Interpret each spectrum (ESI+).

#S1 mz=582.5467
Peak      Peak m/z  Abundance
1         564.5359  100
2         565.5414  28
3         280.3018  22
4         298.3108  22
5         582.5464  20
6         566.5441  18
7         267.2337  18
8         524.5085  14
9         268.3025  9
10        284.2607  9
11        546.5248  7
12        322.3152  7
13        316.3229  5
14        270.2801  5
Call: Likely formula C36H71NO4 ([M+H]+, ion C36H72NO4+). Likely class: Sphingolipids. (p = 0.84). Eluted at 8.7 min.
Peak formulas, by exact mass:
m/z 267.2337 C17H31O2+
m/z 270.2801 C17H36NO+
m/z 280.3018 C19H38N+
m/z 298.3108 C19H40NO+
m/z 316.3229 C19H42NO2+
m/z 546.5248 C36H68NO2+ (2 H2O lost)
m/z 564.5359 C36H70NO3+ (H2O lost)
m/z 582.5464 precursor

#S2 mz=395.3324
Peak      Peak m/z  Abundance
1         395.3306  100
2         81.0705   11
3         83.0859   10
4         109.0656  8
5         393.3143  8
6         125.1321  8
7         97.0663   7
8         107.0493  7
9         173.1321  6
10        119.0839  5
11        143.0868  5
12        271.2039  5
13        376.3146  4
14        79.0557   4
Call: Tentative composition C28H43O+. This scan alone may not settle the call. Eluted at 8.6 min.

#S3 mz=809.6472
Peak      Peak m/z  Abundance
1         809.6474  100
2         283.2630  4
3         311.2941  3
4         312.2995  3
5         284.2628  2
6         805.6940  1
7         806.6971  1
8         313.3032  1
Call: Tentative composition C46H90NaO9+. Another ion of the same compound would help confirm this. Eluted at 8.2 min.

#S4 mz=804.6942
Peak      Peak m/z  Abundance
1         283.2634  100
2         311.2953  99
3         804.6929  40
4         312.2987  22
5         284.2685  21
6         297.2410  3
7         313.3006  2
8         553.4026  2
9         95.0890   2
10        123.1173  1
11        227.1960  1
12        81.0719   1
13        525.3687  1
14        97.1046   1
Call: Likely CCCCCCCCCCCCCCCCCC(=O)OCCOCCOCCOCCOCCOCCOC(=O)CCCCCCCCCCCCCCC or a close isomer (C46H90O9, [M+NH4]+). (p = 0.73). Eluted at 8.5 min.
Chance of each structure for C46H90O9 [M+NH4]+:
CCCCCCCCCCCCCCCCCC(=O)OCCOCCOCCOCCOCCOCCOC(=O)CCCCCCCCCCCCCCC 0.73
not listed 0.27
Peak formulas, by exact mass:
m/z 283.2634 C18H35O2+
m/z 311.2953 C20H39O2+
m/z 804.6929 precursor

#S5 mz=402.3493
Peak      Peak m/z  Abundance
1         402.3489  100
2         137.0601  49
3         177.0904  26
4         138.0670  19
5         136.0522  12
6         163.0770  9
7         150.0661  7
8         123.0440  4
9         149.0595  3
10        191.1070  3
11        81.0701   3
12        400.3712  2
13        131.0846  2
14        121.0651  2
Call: Fragments with one fitting formula: 150.0661 C7H8N3O+, 81.0701 C6H9+. Eluted at 8.4 min.

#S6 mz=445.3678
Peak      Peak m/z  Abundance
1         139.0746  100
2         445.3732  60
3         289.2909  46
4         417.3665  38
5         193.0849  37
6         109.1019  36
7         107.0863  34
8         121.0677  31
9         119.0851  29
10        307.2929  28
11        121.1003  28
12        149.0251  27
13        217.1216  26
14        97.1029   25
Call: Fragments with one fitting formula: 109.1019 C8H13+, 107.0863 C8H11+. Eluted at 8.2 min.

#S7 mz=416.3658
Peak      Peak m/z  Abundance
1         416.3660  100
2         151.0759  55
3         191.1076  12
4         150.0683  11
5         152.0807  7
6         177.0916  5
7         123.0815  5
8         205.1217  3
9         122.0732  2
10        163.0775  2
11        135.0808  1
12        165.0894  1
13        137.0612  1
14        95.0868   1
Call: Fragments with one fitting formula: 123.0815 C8H11O+. Ranked ion formulas (unconfirmed): C24H51NO2P+, score 0.10. Eluted at 8.8 min.

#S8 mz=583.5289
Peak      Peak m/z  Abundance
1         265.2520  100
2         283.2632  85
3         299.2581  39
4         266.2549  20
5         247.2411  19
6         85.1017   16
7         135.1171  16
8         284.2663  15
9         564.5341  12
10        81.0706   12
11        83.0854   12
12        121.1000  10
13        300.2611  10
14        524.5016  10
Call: Tentative composition C36H71O5+. This scan alone may not settle the call. Eluted at 8.4 min.

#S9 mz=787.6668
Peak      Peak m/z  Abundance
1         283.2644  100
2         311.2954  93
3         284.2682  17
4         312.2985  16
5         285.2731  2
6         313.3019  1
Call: [M+H]+ of C46H90O9; a weak lead is CCCCCCCCCCCCCCCCCC(=O)OCCOCCOCCOCCOCCOCCOC(=O)CCCCCCCCCCCCCCC or something close to it. (p = 0.65). Eluted at 8.3 min.
Chance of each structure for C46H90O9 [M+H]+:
CCCCCCCCCCCCCCCCCC(=O)OCCOCCOCCOCCOCCOCCOC(=O)CCCCCCCCCCCCCCC 0.65
not listed 0.35
Peak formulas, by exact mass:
m/z 283.2644 C18H35O2+
m/z 311.2954 C20H39O2+

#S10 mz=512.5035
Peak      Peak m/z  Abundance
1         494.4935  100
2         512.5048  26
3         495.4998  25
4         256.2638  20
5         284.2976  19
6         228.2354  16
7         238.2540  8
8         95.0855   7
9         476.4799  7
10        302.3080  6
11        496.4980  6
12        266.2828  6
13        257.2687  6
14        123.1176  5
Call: Tentatively the lipid Cer 32:0;O2 (C32H65NO3, [M+H]+). This scan alone may not settle the call. (p = 0.69). Eluted at 8.4 min.
Peak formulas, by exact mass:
m/z 95.0855 C7H11+
m/z 123.1176 C9H15+
m/z 238.2540 C16H32N+
m/z 256.2638 C16H34NO+
m/z 494.4935 C32H64NO2+ (H2O lost)
m/z 512.5048 precursor

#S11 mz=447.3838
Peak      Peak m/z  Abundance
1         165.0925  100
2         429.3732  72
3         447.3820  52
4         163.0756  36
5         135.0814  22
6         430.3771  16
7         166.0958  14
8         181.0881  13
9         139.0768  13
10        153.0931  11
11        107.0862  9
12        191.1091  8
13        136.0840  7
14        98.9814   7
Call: Neutral losses: H2O to 429.3732. Fragments with one fitting formula: 135.0814 C9H11O+, 107.0862 C8H11+. Eluted at 8.6 min.

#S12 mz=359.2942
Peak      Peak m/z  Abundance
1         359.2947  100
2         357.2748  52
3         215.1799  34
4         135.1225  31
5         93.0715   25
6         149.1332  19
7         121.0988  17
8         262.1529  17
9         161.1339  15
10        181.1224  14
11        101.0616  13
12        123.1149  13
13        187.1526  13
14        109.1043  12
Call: Tentative composition C24H39O2+. This scan alone may not settle the call. Much of the strong signal is not assigned to this ion. Eluted at 8.8 min.

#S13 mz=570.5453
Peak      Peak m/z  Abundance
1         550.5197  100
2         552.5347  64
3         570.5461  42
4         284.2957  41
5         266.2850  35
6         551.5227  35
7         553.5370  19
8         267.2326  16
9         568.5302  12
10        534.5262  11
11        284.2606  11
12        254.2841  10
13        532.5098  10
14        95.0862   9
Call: The ion is C35H72NO4+. Eluted at 8.4 min.

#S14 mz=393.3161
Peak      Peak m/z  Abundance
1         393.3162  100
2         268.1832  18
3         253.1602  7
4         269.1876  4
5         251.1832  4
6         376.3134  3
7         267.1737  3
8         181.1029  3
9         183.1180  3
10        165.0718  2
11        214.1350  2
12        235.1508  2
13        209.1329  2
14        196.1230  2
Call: Tentative composition C28H41O+. (p = 0.79). Eluted at 8.2 min.
Chance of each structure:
CC(C)C(C)C=CC(C)C1CCC2C3=C(C=CC21C)C1(C)CCC(O)C=C1C=C3 as [M+H]+ 0.07
ergosta-7,9(11),22-trien-3beta,5beta,6beta-triol, CC(C)C(C)C=CC(C)C1CCC2C3=CC(O)C4(O)CC(O)CCC4(C)C3=CCC21C as [M+H-2H2O]+ 0.05
CC(C)C(C)C=CC(C)C1CCC2C3=CC=C4C=C(O)CCC4(C)C3=CCC21C as [M+H]+ 0.03
not listed 0.85
Peak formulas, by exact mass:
m/z 183.1180 C14H15+
m/z 209.1329 C16H17+
m/z 214.1350 C15H18O+•
m/z 253.1602 C18H21O+
m/z 268.1832 C19H24O+•
m/z 376.3134 C28H40+•
m/z 393.3162 precursor

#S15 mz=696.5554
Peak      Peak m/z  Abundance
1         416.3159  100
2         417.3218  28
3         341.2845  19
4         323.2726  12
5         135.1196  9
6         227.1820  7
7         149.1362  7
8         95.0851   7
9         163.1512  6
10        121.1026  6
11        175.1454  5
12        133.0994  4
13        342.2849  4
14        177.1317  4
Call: Tentative composition C44H74NO5+. This scan alone may not settle the call. (p = 0.90). Eluted at 8.8 min.
Peak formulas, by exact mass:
m/z 95.0851 C7H11+
m/z 341.2845 C24H37O+
m/z 416.3159 C26H42NO3+

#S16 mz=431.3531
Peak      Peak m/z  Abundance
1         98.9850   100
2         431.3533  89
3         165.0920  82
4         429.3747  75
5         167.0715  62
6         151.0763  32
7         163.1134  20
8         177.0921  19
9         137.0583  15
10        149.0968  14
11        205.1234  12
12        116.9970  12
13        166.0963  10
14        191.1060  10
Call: Tentative composition C28H47O3+. This scan alone may not settle the call. Eluted at 8.2 min.

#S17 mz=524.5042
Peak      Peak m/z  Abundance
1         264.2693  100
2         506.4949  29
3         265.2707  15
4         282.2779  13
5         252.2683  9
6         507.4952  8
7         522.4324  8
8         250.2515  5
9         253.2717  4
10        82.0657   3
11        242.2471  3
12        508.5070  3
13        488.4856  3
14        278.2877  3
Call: Tentatively the lipid Cer 33:1;O2 (C33H65NO3, [M+H]+). (p = 0.63). Eluted at 8.4 min.
Peak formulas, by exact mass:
m/z 252.2683 C17H34N+
m/z 264.2693 C18H34N+
m/z 506.4949 C33H64NO2+ (H2O lost)

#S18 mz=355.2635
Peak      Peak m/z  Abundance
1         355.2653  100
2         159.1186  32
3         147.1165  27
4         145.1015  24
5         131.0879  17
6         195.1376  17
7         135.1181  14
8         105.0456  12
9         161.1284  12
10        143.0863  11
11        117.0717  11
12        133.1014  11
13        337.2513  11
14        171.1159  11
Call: The ion is C24H35O2+. Eluted at 8.4 min.

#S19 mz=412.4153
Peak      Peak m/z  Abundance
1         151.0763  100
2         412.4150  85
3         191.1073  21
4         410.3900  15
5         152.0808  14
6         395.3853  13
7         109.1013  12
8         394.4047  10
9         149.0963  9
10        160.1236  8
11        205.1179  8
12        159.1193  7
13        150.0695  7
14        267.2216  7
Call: Tentative composition C26H54NO2+. Eluted at 8.3 min.

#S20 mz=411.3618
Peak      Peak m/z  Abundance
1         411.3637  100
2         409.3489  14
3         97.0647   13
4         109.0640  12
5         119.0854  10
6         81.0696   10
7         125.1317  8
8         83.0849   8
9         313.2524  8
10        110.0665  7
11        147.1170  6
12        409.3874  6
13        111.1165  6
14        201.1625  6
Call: Tentative composition C29H47O+. This scan alone may not settle the call. Eluted at 8.6 min.

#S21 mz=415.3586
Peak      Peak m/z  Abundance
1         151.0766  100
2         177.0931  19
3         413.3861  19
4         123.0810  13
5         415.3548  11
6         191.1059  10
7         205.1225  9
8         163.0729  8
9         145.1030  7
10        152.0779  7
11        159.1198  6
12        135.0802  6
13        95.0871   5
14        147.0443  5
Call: Tentative composition C28H47O2+. This scan alone may not settle the call. (p = 0.81). Eluted at 8.2 min.
Chance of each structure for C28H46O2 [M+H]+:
CC(=CCCC(C)CCCC1(C)CCc2cc(O)c(C)c(C)c2O1)CCCC(C)C 0.10
CC(C)=CCCC(C)CCCC(C)CCCC1(C)CCc2cc(O)c(C)c(C)c2O1 0.09
CC(=CCCC(C)CCCC1(C)CCc2c(C)c(O)cc(C)c2O1)CCCC(C)C 0.07
CC(C)=CCCC(C)CCCC(C)CCCC1(C)CCc2c(C)c(O)cc(C)c2O1 0.06
CC(=CCCC1(C)CCc2cc(O)c(C)c(C)c2O1)CCCC(C)CCCC(C)C 0.06
not listed 0.62
Peak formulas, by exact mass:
m/z 123.0810 C8H11O+
m/z 135.0802 C9H11O+
m/z 147.0443 C9H7O2+
m/z 151.0766 C9H11O2+
m/z 205.1225 C13H17O2+
m/z 415.3548 precursor

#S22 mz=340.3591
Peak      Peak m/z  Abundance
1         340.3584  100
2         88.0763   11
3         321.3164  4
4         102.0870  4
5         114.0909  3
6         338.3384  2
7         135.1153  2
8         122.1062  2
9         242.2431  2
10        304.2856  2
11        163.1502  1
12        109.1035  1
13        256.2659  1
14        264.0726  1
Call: Tentative composition C22H46NO+. This scan alone may not settle the call. Eluted at 8.1 min.

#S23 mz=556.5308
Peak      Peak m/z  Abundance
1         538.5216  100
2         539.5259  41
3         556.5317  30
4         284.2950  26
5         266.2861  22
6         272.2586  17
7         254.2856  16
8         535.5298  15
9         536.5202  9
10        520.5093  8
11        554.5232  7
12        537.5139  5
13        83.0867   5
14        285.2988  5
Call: Likely the lipid Cer 34:0;O3 (C34H69NO4, [M+H]+). (p = 0.83). Eluted at 8.7 min.
Peak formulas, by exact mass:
m/z 83.0867 C6H11+
m/z 254.2856 C17H36N+
m/z 266.2861 C18H36N+
m/z 272.2586 C16H34NO2+
m/z 284.2950 C18H38NO+
m/z 520.5093 C34H66NO2+ (2 H2O lost)
m/z 538.5216 C34H68NO3+ (H2O lost)
m/z 556.5317 precursor

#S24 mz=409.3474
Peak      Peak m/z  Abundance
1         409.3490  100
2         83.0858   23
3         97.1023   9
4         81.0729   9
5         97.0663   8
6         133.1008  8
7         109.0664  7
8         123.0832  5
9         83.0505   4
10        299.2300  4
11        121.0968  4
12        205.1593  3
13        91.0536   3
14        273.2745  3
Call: Tentative composition C29H45O+. Eluted at 8.8 min.

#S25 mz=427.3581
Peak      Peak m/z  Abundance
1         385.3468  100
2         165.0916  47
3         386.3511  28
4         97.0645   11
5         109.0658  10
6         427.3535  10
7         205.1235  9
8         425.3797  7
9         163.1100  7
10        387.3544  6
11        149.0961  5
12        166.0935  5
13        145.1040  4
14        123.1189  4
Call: Tentative composition C29H47O2+. This scan alone may not settle the call. (p = 0.85). Eluted at 8.7 min.
Chance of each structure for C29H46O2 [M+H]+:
CC(C)=CCCC(C)=CCCC(C)CCCC1(C)CCc2c(C)c(O)c(C)c(C)c2O1 0.08
Cc1c(C)c2c(c(C)c1O)CCC(C)(CCCC(C)CC=CC(C)C=CCC(C)C)O2 0.04
C=CC(C(C)CCC=C(C)CCCC(C)C)C1(C)CCc2c(C)c(O)c(C)c(C)c2O1 0.03
not listed 0.85
Peak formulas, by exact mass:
m/z 97.0645 C6H9O+
m/z 109.0658 C7H9O+
m/z 149.0961 C10H13O+
m/z 165.0916 C10H13O2+
m/z 205.1235 C13H17O2+
m/z 385.3468 C27H45O+ (C2H2O lost)
m/z 427.3535 precursor

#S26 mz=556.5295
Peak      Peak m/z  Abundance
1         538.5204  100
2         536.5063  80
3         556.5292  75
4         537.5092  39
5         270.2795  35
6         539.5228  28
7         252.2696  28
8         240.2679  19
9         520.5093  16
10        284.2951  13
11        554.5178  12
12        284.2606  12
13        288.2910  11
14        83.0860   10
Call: Likely formula C34H69NO4 ([M+H]+, ion C34H70NO4+). Likely class: Sphingolipids. (p = 0.96). Eluted at 8.1 min.
Peak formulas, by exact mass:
m/z 83.0860 C6H11+
m/z 252.2696 C17H34N+
m/z 270.2795 C17H36NO+
m/z 284.2951 C18H38NO+
m/z 288.2910 C17H38NO2+
m/z 520.5093 C34H66NO2+ (2 H2O lost)
m/z 538.5204 C34H68NO3+ (H2O lost)
m/z 556.5292 precursor

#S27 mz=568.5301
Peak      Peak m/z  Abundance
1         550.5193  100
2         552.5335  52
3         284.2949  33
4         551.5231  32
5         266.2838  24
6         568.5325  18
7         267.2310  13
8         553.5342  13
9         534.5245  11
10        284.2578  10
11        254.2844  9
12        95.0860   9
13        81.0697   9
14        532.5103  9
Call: Likely formula C35H69NO4 ([M+H]+, ion C35H70NO4+). Eluted at 8.4 min.

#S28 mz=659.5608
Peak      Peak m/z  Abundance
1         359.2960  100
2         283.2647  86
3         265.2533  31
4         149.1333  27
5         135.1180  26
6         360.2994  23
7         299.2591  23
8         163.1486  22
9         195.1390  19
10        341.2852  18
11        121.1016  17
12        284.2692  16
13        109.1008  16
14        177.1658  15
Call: Likely formula C42H74O5 ([M+H]+, ion C42H75O5+). Likely class: Steroids and steroid derivatives. (p = 0.87). Eluted at 8.8 min.
Peak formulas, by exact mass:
m/z 109.1008 C8H13+
m/z 121.1016 C9H13+
m/z 135.1180 C10H15+
m/z 149.1333 C11H17+
m/z 163.1486 C12H19+
m/z 195.1390 C12H19O2+
m/z 265.2533 C18H33O+
m/z 283.2647 C18H35O2+
m/z 299.2591 C18H35O3+
m/z 341.2852 C24H37O+
m/z 359.2960 C24H39O2+

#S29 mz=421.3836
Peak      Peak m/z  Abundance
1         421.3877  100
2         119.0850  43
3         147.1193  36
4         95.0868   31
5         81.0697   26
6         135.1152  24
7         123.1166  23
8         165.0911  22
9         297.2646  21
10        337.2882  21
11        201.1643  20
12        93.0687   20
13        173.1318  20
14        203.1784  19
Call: Fragments with one fitting formula: 123.1166 C9H15+, 81.0697 C6H9+. Eluted at 8.1 min.

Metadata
Species: Homo sapiens
Instrument: maXis
Extract: 90% ethanol
Material: feces (swab extract)
Study: AMG 500 09202016
